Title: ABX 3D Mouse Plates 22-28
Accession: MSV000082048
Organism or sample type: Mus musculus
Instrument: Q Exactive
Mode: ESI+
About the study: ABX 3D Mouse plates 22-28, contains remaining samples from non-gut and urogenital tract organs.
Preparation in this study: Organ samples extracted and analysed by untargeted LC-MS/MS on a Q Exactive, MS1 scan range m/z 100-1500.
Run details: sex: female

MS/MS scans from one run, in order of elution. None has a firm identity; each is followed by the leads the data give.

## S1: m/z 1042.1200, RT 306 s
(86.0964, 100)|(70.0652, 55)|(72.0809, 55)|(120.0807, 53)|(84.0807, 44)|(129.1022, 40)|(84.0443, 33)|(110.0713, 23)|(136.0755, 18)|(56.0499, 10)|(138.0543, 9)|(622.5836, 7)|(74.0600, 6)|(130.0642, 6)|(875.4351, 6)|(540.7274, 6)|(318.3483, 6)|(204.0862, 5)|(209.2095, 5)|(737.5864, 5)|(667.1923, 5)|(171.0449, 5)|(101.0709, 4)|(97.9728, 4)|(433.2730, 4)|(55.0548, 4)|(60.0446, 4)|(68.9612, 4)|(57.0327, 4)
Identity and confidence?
Low-mass fragments fit 136.0755 C8H10NO+, 129.1022 C6H13N2O+, 120.0807 C8H10N+, 110.0713 C5H8N3+, 86.0964 C5H12N+, 84.0807 C5H10N+, 84.0443 C4H6NO+, 74.0600 C3H8NO+, 72.0809 C4H10N+, 70.0652 C4H8N+, 56.0499 C3H6N+. Often a marker: 136.0755 (tyrosine immonium), 120.0807 (phenylalanine immonium), 110.0713 (histidine immonium); isomers are possible. No formula scored well. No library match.

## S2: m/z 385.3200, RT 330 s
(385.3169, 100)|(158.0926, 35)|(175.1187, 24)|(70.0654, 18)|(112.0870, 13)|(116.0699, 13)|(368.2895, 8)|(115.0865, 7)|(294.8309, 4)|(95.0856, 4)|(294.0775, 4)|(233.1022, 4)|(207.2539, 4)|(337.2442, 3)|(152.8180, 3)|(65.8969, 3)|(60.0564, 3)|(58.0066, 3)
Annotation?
Low-mass fragments fit 116.0699 C5H10NO2+, 115.0865 C5H11N2O+, 112.0870 C5H10N3+, 95.0856 C7H11+, 70.0654 C4H8N+. Often a marker: 70.0654 (proline immonium); isomers are possible. No formula scored well. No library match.

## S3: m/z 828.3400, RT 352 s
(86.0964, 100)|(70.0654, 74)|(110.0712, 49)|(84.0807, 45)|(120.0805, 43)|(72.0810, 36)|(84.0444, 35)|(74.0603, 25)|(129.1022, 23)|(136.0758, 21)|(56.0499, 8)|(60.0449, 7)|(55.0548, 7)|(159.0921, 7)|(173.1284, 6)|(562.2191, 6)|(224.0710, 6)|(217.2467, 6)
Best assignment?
Low-mass fragments fit 173.1284 C8H17N2O2+, 159.0921 C10H11N2+, 136.0758 C8H10NO+, 129.1022 C6H13N2O+, 120.0805 C8H10N+, 110.0712 C5H8N3+, 86.0964 C5H12N+, 84.0807 C5H10N+, 84.0444 C4H6NO+, 74.0603 C3H8NO+, 72.0810 C4H10N+, 70.0654 C4H8N+, 60.0449 C2H6NO+, 56.0499 C3H6N+, 55.0548 C4H7+. Often a marker: 136.0758 (tyrosine immonium), 120.0805 (phenylalanine immonium), 110.0712 (histidine immonium); isomers are possible. No formula scored well. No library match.

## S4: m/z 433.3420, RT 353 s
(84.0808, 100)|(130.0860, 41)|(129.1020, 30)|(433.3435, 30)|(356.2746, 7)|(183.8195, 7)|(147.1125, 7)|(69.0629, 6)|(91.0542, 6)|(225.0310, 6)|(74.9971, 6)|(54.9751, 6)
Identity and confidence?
Probably FA 20:4 amide of lysine, C26H44N2O3, as [M+H]+.
Peaks:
433.3435: precursor
147.1125: C6H15N2O2+
130.0860: C6H12NO2+
129.1020: C6H13N2O+
91.0542: C7H7+
84.0808: C5H10N+

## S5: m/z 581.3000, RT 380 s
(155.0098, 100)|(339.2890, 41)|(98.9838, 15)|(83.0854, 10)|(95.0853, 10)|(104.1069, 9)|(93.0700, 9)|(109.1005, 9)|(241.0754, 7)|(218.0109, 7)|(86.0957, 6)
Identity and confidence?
Low-mass fragments fit 109.1005 C8H13+, 104.1069 C5H14NO+, 95.0853 C7H11+, 93.0700 C7H9+, 86.0957 C5H12N+, 83.0854 C6H11+. No formula scored well. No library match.

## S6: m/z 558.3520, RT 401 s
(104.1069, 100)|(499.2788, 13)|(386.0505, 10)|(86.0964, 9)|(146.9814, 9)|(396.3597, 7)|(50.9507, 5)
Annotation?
A weak lead: LPC 19:1, C27H54NO7P, [M+Na]+.
Peaks:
499.2788: C24H45NaO7P+ (C3H9N lost)
146.9814: C2H5NaO4P+
104.1069: C5H14NO+
86.0964: C5H12N+

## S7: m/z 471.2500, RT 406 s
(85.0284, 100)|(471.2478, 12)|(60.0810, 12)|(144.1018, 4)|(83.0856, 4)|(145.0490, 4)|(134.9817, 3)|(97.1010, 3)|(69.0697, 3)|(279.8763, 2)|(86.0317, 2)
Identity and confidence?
Low-mass fragments fit 85.0284 C4H5O2+, 60.0810 C3H10N+. Often a marker: 85.0284 (the acylcarnitine marker); isomers are possible. Candidate ion formulas, none certain: C26H35N2O6+ (score 0.08, explains 74%). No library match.

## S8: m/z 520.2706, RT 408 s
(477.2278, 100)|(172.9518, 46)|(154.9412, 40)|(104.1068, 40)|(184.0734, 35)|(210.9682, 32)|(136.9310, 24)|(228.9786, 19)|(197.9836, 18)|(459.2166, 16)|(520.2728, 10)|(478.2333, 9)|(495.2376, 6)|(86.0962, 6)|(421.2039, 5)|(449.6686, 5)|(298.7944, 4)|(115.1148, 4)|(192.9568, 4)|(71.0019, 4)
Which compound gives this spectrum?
Low-mass fragments fit 104.1068 C5H14NO+, 86.0962 C5H12N+. Often a marker: 104.1068 (choline); isomers are possible. No formula scored well. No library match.

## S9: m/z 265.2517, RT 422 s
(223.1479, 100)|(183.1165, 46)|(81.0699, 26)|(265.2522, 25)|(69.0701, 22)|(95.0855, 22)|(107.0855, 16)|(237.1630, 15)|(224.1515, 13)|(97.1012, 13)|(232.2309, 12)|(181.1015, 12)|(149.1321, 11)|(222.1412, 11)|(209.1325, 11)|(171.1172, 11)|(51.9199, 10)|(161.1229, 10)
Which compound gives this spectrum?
Ion formula C18H33O+; adduct and structure open. A better scan would help confirm this.

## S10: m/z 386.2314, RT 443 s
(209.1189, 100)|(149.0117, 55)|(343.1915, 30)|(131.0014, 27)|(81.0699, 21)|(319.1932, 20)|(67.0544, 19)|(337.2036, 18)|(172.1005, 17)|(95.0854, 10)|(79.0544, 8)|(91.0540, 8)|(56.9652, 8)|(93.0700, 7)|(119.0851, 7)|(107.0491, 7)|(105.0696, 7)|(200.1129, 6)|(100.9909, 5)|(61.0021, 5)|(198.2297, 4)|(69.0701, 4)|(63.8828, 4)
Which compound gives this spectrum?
Ion formula C23H32NO4+; adduct and structure open. A better scan would help confirm this.
Peaks:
337.2036: C22H27NO2+•
319.1932: C22H25NO+•
209.1189: C15H15N+•
119.0851: C9H11+
107.0491: C7H7O+
105.0696: C8H9+
95.0854: C7H11+
93.0700: C7H9+
91.0540: C7H7+
81.0699: C6H9+
79.0544: C6H7+
67.0544: C5H7+

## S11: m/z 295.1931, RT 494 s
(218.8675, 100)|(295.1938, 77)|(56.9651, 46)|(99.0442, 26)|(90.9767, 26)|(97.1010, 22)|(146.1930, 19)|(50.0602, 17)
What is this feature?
Low-mass fragments fit 97.1010 C7H13+. No formula scored well. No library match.

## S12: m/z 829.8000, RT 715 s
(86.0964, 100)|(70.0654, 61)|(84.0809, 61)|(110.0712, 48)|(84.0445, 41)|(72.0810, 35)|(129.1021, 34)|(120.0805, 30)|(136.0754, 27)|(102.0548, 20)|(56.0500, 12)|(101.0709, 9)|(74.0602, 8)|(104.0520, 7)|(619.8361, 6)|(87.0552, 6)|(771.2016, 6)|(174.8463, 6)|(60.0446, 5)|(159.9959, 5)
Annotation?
Low-mass fragments fit 136.0754 C8H10NO+, 129.1021 C6H13N2O+, 120.0805 C8H10N+, 110.0712 C5H8N3+, 102.0548 C4H8NO2+, 101.0709 C4H9N2O+, 87.0552 C3H7N2O+, 86.0964 C5H12N+, 84.0809 C5H10N+, 84.0445 C4H6NO+, 74.0602 C3H8NO+, 72.0810 C4H10N+, 70.0654 C4H8N+, 60.0446 C2H6NO+, 56.0500 C3H6N+. Often a marker: 136.0754 (tyrosine immonium), 120.0805 (phenylalanine immonium), 110.0712 (histidine immonium); isomers are possible. No formula scored well. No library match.
